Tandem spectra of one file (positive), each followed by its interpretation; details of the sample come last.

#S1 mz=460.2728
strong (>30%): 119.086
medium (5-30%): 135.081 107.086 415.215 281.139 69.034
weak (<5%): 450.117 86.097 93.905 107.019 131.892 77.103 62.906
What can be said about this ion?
Small ions: 107.086 C8H11+. Formula candidates: C26H38NO6+ (score 0.19, explains 71%). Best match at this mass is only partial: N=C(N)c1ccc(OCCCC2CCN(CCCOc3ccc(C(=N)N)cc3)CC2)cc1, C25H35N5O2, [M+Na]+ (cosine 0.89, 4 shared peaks). Retention time: 1.1 min.

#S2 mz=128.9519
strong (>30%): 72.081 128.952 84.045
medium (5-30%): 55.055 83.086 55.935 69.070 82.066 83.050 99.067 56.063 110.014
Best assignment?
No confident formula. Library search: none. Retention time: 1.1 min.

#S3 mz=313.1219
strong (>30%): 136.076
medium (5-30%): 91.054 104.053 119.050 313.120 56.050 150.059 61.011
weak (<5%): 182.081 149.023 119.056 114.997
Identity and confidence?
Likely Tyr-Met, CSCCC(NC(=O)C(N)Cc1ccc(O)cc1)C(=O)O or a close isomer (C14H20N2O4S, [M+H]+). Likely class: Carboxylic acids and derivatives. Confidence 0.71. Retention time: 3.1 min.
Chance of each structure for C14H20N2O4S [M+H]+: Tyr-Met, CSCCC(NC(=O)C(N)Cc1ccc(O)cc1)C(=O)O: 71%; Methionyl-tyrosine, CSCCC(N)C(=O)NC(Cc1ccc(O)cc1)C(=O)O: 4%; something else: 25%
Annotated peaks: m/z 313.120 C14H21N2O4S+ precursor; m/z 150.059 C5H12NO2S+ (loss of C9H9NO2); m/z 136.076 C8H10NO+ (loss of C6H11NO3S); m/z 119.050 C8H7O+ (loss of C6H14N2O3S); m/z 104.053 C4H10NS+; m/z 91.054 C7H7+; m/z 61.011 C2H5S+; m/z 56.050 C3H6N+

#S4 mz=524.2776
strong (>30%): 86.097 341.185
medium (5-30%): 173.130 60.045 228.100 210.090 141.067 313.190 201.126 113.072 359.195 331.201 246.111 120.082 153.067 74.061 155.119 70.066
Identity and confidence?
Ion C24H38N5O8+, likely [M+H]+ of C24H37N5O8; structure open. A better scan would help confirm this. Confidence 0.81. Retention time: 4.3 min.
Annotated peaks: m/z 201.126 C9H17N2O3+; m/z 173.130 C8H17N2O2+; m/z 155.119 C8H15N2O+; m/z 153.067 C7H9N2O2+; m/z 141.067 C6H9N2O2+; m/z 120.082 C8H10N+; m/z 113.072 C5H9N2O+; m/z 86.097 C5H12N+; m/z 74.061 C3H8NO+; m/z 70.066 C4H8N+; m/z 60.045 C2H6NO+

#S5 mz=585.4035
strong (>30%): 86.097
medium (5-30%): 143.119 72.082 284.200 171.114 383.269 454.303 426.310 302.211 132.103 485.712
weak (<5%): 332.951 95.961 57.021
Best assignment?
Ion C28H53N6O7+, likely [M+H]+ of C28H52N6O7; structure open. A better scan would help confirm this. Confidence 0.88. Retention time: 4.9 min.
Annotated peaks: m/z 383.269 C19H35N4O4+; m/z 171.114 C8H15N2O2+; m/z 143.119 C7H15N2O+; m/z 132.103 C6H14NO2+; m/z 86.097 C5H12N+; m/z 72.082 C4H10N+

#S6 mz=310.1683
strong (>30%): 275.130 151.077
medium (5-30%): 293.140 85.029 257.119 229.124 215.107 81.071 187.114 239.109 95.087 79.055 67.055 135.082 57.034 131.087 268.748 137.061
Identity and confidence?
Neutral losses: NH3 to 293.140, H2O + NH3 to 275.130. Small ions: 95.087 C7H11+, 81.071 C6H9+, 79.055 C6H7+, 67.055 C5H7+, 57.034 C3H5O+. Formula candidates: C16H24NO5+ (score 0.46, explains 93%); C16H25ClN3O+ (score 0.24, explains 87%); C13H28NO5S+ (score 0.21, explains 89%). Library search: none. Retention time: 5.1 min.

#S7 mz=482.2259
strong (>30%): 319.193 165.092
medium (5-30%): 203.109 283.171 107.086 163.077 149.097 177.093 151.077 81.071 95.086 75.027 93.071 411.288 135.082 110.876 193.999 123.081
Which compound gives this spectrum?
Small ions: 107.086 C8H11+, 95.086 C7H11+, 93.071 C7H9+, 81.071 C6H9+. Formula candidates: C20H36NO12+ (score 0.16, explains 82%). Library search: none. Retention time: 6.0 min.

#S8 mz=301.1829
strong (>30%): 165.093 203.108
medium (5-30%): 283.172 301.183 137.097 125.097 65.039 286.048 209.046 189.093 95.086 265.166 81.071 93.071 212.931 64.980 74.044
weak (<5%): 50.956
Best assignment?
Neutral losses: H2O to 283.172. Formula candidates: C19H25O3+ (score 0.72, explains 70%); C16H29O3S+ (score 0.28, explains 70%). Under C19H25O3+: peaks explained: 283.172 C19H23O2+, 203.108 C13H15O2+, 189.093 C12H13O2+, 165.093 C10H13O2+, 137.097 C9H13O+, 125.097 C8H13O+, 95.086 C7H11+, 93.071 C7H9+, 81.071 C6H9+, 65.039 C5H5+. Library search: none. Retention time: 6.3 min.

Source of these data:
Source: Mus musculus
Mass spectrometer: Q Exactive
Project: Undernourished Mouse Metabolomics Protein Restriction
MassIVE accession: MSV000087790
